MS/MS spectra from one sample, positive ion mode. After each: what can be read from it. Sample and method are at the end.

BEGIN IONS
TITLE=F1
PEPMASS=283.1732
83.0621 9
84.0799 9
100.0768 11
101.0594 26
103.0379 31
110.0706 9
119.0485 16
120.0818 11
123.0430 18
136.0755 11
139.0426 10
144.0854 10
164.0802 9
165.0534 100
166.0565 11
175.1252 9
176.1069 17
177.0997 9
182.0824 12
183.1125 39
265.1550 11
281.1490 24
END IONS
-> Low-mass fragments fit 101.0594 C5H9O2+, 84.0799 C5H10N+. No formula scored well. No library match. Retention time: 74 s.

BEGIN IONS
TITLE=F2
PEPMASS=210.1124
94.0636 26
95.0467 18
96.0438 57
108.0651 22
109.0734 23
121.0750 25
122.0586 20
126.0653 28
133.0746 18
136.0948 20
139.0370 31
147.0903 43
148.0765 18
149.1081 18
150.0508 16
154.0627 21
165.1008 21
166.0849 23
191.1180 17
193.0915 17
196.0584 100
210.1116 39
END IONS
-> Peaks explained: 166.0849 C9H12NO2+, 122.0586 C7H8NO+, 108.0651 C3H10NO3+, 96.0438 C5H6NO+. Tentative composition C11H16NO3+. Some main peaks are unassigned, so the spectrum may be mixed. Retention time: 78 s.

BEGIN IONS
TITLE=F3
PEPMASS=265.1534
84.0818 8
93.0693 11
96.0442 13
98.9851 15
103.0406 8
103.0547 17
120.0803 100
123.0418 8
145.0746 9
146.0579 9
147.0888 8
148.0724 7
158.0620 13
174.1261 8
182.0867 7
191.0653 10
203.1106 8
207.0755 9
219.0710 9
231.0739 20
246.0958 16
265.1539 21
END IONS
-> Peaks explained: 207.0755 C10H11N2O3+, 145.0746 C9H9N2+, 120.0803 C8H10N+, 103.0547 C8H7+, 96.0442 C5H6NO+, 93.0693 C7H9+. Tentative composition C14H21N2O3+. (p = 0.78). Retention time: 77 s.

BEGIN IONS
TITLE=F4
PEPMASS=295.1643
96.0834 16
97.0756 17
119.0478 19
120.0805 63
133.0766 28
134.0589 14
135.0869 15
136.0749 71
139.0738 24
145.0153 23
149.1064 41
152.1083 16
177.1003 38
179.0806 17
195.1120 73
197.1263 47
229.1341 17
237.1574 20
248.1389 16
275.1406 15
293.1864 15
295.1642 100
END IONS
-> Mass differences fit C6H10O4 to 149.1064. Fragment formulas: 195.1120 C10H15N2O2+, 136.0749 C8H10NO+. C15H23N2O4+; most likely C15H22N2O4 as [M+H]+. No structure assigned. Retention time: 75 s.

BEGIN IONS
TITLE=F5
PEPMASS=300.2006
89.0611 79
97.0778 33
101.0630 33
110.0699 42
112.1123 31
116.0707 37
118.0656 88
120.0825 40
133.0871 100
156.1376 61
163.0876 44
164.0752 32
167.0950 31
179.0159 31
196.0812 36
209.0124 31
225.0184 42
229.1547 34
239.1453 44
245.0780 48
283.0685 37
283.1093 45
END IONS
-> Low-mass fragments fit 116.0707 C5H10NO2+, 112.1123 C7H14N+. No formula scored well. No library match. Retention time: 76 s.

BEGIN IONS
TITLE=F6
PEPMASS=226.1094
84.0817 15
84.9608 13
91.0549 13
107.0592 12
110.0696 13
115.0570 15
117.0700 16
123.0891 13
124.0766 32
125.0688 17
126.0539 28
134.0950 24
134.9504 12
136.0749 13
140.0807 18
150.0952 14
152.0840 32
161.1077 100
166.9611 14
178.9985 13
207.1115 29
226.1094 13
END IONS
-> Low-mass fragments fit 117.0700 C9H9+. No formula scored well. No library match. Retention time: 59 s.

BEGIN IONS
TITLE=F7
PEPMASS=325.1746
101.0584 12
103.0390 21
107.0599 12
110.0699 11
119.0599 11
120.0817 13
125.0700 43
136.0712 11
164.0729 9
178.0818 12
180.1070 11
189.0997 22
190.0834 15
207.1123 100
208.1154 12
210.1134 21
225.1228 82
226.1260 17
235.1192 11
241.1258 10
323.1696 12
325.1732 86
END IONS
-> C16H25N2O5+; most likely C16H24N2O5 as [M+H]+. No structure assigned. (p = 0.76). Retention time: 75 s.

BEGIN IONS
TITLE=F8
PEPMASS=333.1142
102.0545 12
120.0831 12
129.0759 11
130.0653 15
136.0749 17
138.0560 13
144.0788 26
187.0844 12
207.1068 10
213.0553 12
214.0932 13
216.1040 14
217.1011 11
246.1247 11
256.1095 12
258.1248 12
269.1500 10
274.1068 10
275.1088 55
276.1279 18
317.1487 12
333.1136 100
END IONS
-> Low-mass fragments fit 130.0653 C9H8N+, 102.0545 C4H8NO2+. No formula scored well. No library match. Retention time: 78 s.

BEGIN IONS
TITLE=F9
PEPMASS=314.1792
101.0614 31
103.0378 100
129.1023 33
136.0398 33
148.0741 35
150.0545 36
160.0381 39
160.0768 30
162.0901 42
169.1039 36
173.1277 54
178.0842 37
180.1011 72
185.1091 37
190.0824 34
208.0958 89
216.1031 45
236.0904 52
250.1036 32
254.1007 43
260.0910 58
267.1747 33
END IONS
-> Low-mass fragments fit 173.1277 C8H17N2O2+, 129.1023 C6H13N2O+. No formula scored well. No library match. Retention time: 77 s.

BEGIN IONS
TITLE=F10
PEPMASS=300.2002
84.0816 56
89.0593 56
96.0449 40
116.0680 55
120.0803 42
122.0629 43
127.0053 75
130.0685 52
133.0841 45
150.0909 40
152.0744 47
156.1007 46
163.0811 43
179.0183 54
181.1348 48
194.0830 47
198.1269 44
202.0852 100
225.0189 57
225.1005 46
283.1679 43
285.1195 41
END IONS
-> Tentative composition C12H30NO7+. The call may need more than this one scan. Some main peaks are unassigned, so the spectrum may be mixed. Retention time: 72 s.

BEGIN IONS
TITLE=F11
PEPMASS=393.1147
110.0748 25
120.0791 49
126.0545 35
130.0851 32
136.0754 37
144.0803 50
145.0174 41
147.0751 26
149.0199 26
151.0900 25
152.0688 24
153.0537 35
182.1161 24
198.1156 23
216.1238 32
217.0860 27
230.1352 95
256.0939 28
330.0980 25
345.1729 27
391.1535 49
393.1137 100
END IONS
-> Low-mass fragments fit 147.0751 C5H11N2O3+, 144.0803 C10H10N+, 136.0754 C8H10NO+, 126.0545 C6H8NO2+. No formula scored well. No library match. Retention time: 68 s.

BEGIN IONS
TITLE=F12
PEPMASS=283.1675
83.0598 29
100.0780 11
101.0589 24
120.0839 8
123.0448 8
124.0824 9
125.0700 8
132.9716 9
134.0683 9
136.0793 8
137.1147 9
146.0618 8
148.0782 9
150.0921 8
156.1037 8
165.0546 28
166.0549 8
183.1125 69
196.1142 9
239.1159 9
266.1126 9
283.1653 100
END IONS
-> Low-mass fragments fit 83.0598 C4H7N2+. No formula scored well. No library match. Retention time: 58 s.

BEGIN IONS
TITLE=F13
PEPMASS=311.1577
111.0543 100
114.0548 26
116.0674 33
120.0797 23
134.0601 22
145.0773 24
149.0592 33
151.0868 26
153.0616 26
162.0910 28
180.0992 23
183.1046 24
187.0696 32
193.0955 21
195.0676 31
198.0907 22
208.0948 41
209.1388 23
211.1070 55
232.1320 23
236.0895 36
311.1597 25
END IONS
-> Low-mass fragments fit 120.0797 C8H10N+, 114.0548 C5H8NO2+, 111.0543 C5H7N2O+. No formula scored well. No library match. Retention time: 59 s.

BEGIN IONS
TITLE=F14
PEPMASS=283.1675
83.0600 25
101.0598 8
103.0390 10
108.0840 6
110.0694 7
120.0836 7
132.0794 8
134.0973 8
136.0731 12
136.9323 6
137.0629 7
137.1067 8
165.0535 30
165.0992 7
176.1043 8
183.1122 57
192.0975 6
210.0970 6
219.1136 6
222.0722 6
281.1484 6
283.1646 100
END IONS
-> Low-mass fragments fit 137.1067 C8H13N2+, 101.0598 C5H9O2+, 83.0600 C4H7N2+. No formula scored well. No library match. Retention time: 63 s.

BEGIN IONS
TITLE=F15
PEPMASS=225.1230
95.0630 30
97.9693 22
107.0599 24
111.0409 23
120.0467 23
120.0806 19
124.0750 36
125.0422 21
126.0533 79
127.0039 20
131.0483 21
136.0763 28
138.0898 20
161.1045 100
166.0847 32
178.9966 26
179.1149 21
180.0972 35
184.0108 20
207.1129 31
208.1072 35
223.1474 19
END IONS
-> Mass differences fit H2O to 207.1129. Main product ions: 207.1129 C11H15N2O2+, 166.0847 C9H12NO2+, 124.0750 C7H10NO+, 107.0599 C6H7N2+. C11H17N2O3+; most likely C11H16N2O3 as [M+H]+. No structure assigned. Some main peaks are unassigned, so the spectrum may be mixed. Retention time: 67 s.

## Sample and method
Source: Homo sapiens
Acquired on: maXis (Bruker Daltonics maXis series)
Preparation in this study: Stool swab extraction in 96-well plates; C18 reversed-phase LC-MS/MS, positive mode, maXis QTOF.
Sample: material: human stool; dose: dilution factor 2
Study: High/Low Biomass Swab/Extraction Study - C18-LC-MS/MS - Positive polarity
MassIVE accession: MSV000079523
